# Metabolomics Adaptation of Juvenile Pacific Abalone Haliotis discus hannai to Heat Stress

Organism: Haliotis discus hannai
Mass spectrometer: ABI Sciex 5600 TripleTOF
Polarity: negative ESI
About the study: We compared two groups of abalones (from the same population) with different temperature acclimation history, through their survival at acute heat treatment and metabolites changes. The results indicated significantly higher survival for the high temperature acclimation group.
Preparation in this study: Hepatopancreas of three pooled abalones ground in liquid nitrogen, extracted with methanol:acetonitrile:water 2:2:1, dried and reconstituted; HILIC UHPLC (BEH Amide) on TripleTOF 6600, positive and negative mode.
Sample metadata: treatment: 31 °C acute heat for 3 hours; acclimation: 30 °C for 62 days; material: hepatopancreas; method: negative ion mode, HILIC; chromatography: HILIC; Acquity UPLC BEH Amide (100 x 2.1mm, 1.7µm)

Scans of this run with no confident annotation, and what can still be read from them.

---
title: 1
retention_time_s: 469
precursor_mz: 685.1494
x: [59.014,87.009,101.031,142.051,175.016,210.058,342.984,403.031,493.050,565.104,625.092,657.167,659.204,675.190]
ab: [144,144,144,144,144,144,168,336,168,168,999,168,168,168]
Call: Low-mass fragments fit 87.009 C3H3O3-, 59.014 C2H3O2-. Formula: undetermined. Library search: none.

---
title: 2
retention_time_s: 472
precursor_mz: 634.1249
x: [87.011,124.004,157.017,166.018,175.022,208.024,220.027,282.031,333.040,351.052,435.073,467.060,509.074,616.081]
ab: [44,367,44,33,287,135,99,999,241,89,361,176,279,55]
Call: Formula candidates: C28H28NO14S- (score 0.20, explains 97%). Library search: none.

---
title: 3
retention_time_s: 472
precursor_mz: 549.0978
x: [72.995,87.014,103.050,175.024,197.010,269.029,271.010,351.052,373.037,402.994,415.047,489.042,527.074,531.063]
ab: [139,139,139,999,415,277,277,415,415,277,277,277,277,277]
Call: Low-mass fragments fit 72.995 C2HO3-. Formula: undetermined. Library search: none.
